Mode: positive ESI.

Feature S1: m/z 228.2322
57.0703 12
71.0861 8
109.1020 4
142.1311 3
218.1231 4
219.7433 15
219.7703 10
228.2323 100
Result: Tentative composition C14H30NO+. Elutes at 5.3 min.

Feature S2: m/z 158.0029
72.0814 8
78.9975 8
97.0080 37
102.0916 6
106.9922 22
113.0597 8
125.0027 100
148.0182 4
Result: No formula scored well. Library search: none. Elutes at 5.0 min.

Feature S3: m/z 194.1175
53.9433 4
54.0112 4
58.0657 24 C3H8N+
105.9366 4
135.0442 87 C8H7O2+ (C3H9N lost)
141.9705 6
149.0593 6 C9H9O2+ (C2H7N lost)
194.1176 100 C11H16NO2+ precursor
Result: [M]+ of C11H16NO2; best candidate, uncertain: (4-carboxyphenyl)methyl-trimethylazanium, C[N+](C)(C)Cc1ccc(C(=O)O)cc1. (p = 0.56). Elutes at 5.3 min.
Chance of each structure for C11H16NO2 [M]+: (4-carboxyphenyl)methyl-trimethylazanium, C[N+](C)(C)Cc1ccc(C(=O)O)cc1: 0.56 | (3-carboxyphenyl)methyl-trimethylazanium, C[N+](C)(C)Cc1cccc(C(=O)O)c1: 0.06 | other: 0.38

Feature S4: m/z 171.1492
55.0549 15 C4H7+
69.0704 5 C5H9+
72.0450 90 C3H6NO+ (C6H13N lost)
83.0860 29 C6H11+ (C3H8N2O lost)
89.0714 100 C3H9N2O+ (C6H10 lost)
171.1492 79 C9H19N2O+ precursor
Result: Ion C9H19N2O+, likely [M+H]+ of C9H18N2O; structure open. (p = 0.89). Elutes at 5.0 min.
Chance of each structure for C9H18N2O [M+H]+: 3-Cyclohexyl-1,1-dimethylurea, CN(C)C(=O)NC1CCCCC1: 0.28 | other: 0.72

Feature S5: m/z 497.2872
55.0548 9 C4H7+
57.0341 9 C3H5O+
57.0706 9 C4H9+
67.0549 9 C5H7+
69.0705 25 C5H9+
71.0860 6 C5H11+
79.0545 5 C6H7+
81.0704 19 C6H9+
83.0860 20 C6H11+
93.0704 8 C7H9+
95.0860 17 C7H11+
97.1015 10 C7H13+
98.9846 25 H4O4P+
107.0856 7 C8H11+
109.1014 9 C8H13+
111.1171 5 C8H15+
121.1013 11 C9H13+
135.1167 8 C10H15+
149.1328 5 C11H17+
155.0104 15 C3H8O5P+
173.0210 10 C3H10O6P+
217.9594 7
217.9866 10
251.2352 4
325.2736 100 C20H37O3+
Result: Tentatively the lipid LPG 17:1 (C23H45O9P, [M+H]+). (p = 0.55). Elutes at 5.6 min.

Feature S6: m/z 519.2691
55.0550 6 C4H7+
57.0342 5 C3H5O+
57.0705 4 C4H9+
67.0547 6 C5H7+
69.0705 12 C5H9+
81.0704 8 C6H9+
83.0860 8 C6H11+
95.0860 7 C7H11+
97.1014 6 C7H13+
109.1014 4 C8H13+
121.1012 4 C9H13+
176.9923 21 C3H7NaO5P+
195.0028 100 C3H9NaO6P+
269.0383 4
325.2735 40 C20H37O3+
427.2217 5 C20H37NaO6P+ (C3H8O3 lost)
519.2706 14 C23H45NaO9P+ precursor
Result: Ion C23H45NaO9P+, likely [M+Na]+ of C23H45O9P; structure open. (p = 0.97). Elutes at 5.6 min.

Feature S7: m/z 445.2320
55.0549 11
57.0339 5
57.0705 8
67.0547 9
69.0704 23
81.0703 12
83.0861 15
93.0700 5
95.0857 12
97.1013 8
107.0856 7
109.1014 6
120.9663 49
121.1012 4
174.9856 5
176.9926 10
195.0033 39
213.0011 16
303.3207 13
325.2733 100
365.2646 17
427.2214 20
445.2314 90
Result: Tentative composition C20H39NaO7P+. This spectrum alone may not be enough to confirm it. Elutes at 5.5 min.

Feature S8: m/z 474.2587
55.0549 8 C4H7+
57.0342 10 C3H5O+
57.0706 6 C4H9+
67.0549 8 C5H7+
69.0705 19 C5H9+
81.0704 16 C6H9+
83.0860 15 C6H11+
93.0703 6 C7H9+
95.0859 13 C7H11+
97.1016 11 C7H13+
107.0858 6 C8H11+
109.1012 6 C8H13+
120.9662 100
121.1013 10 C9H13+
135.1167 9 C10H15+
164.0082 53 C2H8NNaO4P+
195.0025 5 C3H9NaO6P+
311.2577 89 C19H35O3+
333.2396 7 C19H34NaO3+
431.2166 31 C19H37NaO7P+ (C2H5N lost)
Result: Ion formula C21H42NNaO7P+; adduct and structure open. (p = 0.99). Elutes at 5.3 min.

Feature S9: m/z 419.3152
57.0706 56 C4H9+
62.0718 6
71.0861 100 C5H11+
85.1016 44 C6H13+
149.0233 83 C8H5O3+
217.9794 26
218.0060 38
295.3172 6
303.3155 8
312.9561 6
Result: Ion C26H43O4+, likely [M+H]+ of C26H42O4; structure open. (p = 0.95). Elutes at 5.3 min.
Chance of each structure for C26H42O4 [M+H]+: Diisononyl phthalate, CC(C)CCCCCCOC(=O)c1ccccc1C(=O)OCCCCCCC(C)C: 0.30 | Bis(3,5,5-trimethylhexyl) phthalate, CC(CCOC(=O)c1ccccc1C(=O)OCCC(C)CC(C)(C)C)CC(C)(C)C: 0.05 | bis(2,4-dimethylheptyl) benzene-1,2-dicarboxylate, CCCC(C)CC(C)COC(=O)c1ccccc1C(=O)OCC(C)CC(C)CCC: 0.03 | other: 0.62

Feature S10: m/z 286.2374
57.0705 13 C4H9+
71.0861 18 C5H11+
85.1018 7 C6H13+
86.0969 100 C5H12N+
95.0856 4 C7H11+
132.1020 43 C6H14NO2+
Result: [M+H]+ of C16H31NO3; a weak lead is 2-(decanoylamino)hexanoic acid, CCCCCCCCCC(=O)NC(CCCC)C(=O)O or something close to it. (p = 0.51). Elutes at 5.6 min.
Chance of each structure for C16H31NO3 [M+H]+: Leu-C10:0, CCCCCCCCCC(=O)NC(CC(C)C)C(=O)O: 0.30 | 2-(decanoylamino)hexanoic acid, CCCCCCCCCC(=O)NC(CCCC)C(=O)O: 0.04 | 2-(decanoylamino)-3-methylpentanoic acid, CCCCCCCCCC(=O)NC(C(=O)O)C(C)CC (in silico): 0.03 | other: 0.63

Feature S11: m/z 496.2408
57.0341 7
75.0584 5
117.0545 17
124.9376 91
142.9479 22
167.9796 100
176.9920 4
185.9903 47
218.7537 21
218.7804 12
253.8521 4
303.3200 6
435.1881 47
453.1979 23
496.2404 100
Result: Low-mass fragments fit 117.0545 C5H9O3+, 57.0341 C3H5O+. No formula scored well. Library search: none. Elutes at 5.3 min.

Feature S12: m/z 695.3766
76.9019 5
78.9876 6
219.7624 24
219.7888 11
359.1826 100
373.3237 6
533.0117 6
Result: Formula candidates: C33H60O13P+ (45% of fragment height). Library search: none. Elutes at 5.0 min.

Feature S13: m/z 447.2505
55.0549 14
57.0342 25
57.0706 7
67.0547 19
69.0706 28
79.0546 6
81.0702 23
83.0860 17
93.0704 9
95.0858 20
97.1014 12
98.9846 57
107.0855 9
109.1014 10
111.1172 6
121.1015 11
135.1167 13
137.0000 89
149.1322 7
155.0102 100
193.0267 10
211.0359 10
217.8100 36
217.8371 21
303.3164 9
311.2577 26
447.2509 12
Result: Low-mass fragments fit 149.1322 C11H17+, 135.1167 C10H15+, 121.1015 C9H13+, 111.1172 C8H15+, 109.1014 C8H13+, 107.0855 C8H11+, 97.1014 C7H13+, 95.0858 C7H11+, 93.0704 C7H9+, 83.0860 C6H11+, 81.0702 C6H9+, 79.0546 C6H7+, 67.0547 C5H7+. Formula candidates: C22H40O7P+ (68% of fragment height). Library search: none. Elutes at 5.4 min.

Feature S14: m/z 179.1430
57.0707 7 C4H9+
59.0494 10 C3H7O+
81.0703 10 C6H9+ (C6H10O lost)
95.0490 6 C6H7O+ (C6H12 lost)
95.0860 58 C7H11+ (C5H8O lost)
107.0860 14 C8H11+ (C4H8O lost)
109.1011 16 C8H13+ (C4H6O lost)
119.0852 11 C9H11+ (C3H8O lost)
121.1010 22 C9H13+ (C3H6O lost)
123.0805 12 C8H11O+ (C4H8 lost)
132.1336 7
135.1169 17 C10H15+ (C2H4O lost)
137.0961 100 C9H13O+ (C3H6 lost)
137.1330 55 C10H17+ (C2H2O lost)
151.0847 7
155.9747 12
161.0958 7
164.0389 8
179.1430 94 C12H19O+ precursor
Result: Ion C12H19O+, likely [M+H]+ of C12H18O; structure open. (p = 0.74). Elutes at 5.3 min.

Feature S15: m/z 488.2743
55.0549 8 C4H7+
57.0342 8 C3H5O+
57.0706 8 C4H9+
67.0549 8 C5H7+
69.0705 20 C5H9+
71.0861 4 C5H11+
81.0704 13 C6H9+
83.0861 16 C6H11+
93.0703 5 C7H9+
95.0860 13 C7H11+
97.1016 9 C7H13+
107.0859 5 C8H11+
109.1015 6 C8H13+
120.9663 100
121.1013 7 C9H13+
135.1168 7 C10H15+
145.9978 5 C2H6NNaO3P+
164.0083 58 C2H8NNaO4P+
195.0028 6 C3H9NaO6P+
325.2734 96 C20H37O3+
347.2556 6 C20H36NaO3+
445.2320 33 C20H39NaO7P+ (C2H5N lost)
Result: Ion formula C22H44NNaO7P+; adduct and structure open. Likely class: Glycerophospholipids. (p = 0.98). Elutes at 5.5 min.

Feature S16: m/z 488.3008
57.0705 8 C4H9+
74.0970 100 C4H12N+
119.0858 31 C9H11+
133.0650 10 C9H9O+
135.0800 6 C9H11O+
Result: Tentative composition C28H42NO6+. This scan alone may not settle the call. (p = 0.79). Elutes at 5.4 min.

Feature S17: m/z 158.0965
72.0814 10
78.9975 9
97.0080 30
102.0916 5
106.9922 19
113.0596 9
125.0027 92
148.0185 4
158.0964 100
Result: No formula scored well. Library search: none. Elutes at 5.1 min.

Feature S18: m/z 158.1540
50.0322 6
55.0549 27 C4H7+
56.0502 10 C3H6N+
57.0705 20 C4H9+
60.0451 6 C2H6NO+ (C7H14 lost)
65.9661 6
66.0600 5
69.0705 60 C5H9+ (C4H11NO lost)
70.0657 32 C4H8N+ (C5H12O lost)
72.0813 42 C4H10N+ (C5H10O lost)
74.0606 7 C3H8NO+ (C6H12 lost)
78.9979 7
83.0860 28 C6H11+ (C3H9NO lost)
84.0811 24 C5H10N+ (C4H10O lost)
90.9770 6
97.0081 43
102.0916 20 C5H12NO+ (C4H8 lost)
106.9921 20
112.0757 5
113.0600 36
116.0705 7
125.0026 98
148.0189 6
158.1538 100 C9H20NO+ precursor
Result: Ion C9H20NO+, likely [M+H]+ of C9H19NO; structure open. (p = 0.80). Elutes at 5.4 min.
Chance of each structure for C9H19NO [M+H]+: 1-Hydroxy-2,2,6,6-tetramethylpiperidine, CC1(C)CCCC(C)(C)N1O: 0.35 | 1-nitrosononane, CCCCCCCCCN=O (in silico): 0.05 | 7-methyl-1-nitrosooctane, CC(C)CCCCCCN=O: 0.04 | other: 0.56

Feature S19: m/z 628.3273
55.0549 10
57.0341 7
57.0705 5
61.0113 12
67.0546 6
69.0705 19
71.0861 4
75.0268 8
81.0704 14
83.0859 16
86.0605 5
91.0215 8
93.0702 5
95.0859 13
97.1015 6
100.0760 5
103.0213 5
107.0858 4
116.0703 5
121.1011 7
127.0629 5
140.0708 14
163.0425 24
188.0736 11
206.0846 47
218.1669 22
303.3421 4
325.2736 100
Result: Low-mass fragments fit 140.0708 C7H10NO2+, 121.1011 C9H13+, 116.0703 C5H10NO2+, 100.0760 C5H10NO+, 97.1015 C7H13+, 95.0859 C7H11+, 93.0702 C7H9+, 83.0859 C6H11+, 81.0704 C6H9+, 69.0705 C5H9+, 67.0546 C5H7+, 57.0341 C3H5O+. No formula scored well. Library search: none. Elutes at 5.6 min.

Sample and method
Organism: Escherichia coli
Instrument: Q Exactive HF
Preparation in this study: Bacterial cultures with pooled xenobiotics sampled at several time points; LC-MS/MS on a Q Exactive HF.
Time: time point 6
Method: Q Exactive HF
Treatment: control (no xenobiotics)
Project: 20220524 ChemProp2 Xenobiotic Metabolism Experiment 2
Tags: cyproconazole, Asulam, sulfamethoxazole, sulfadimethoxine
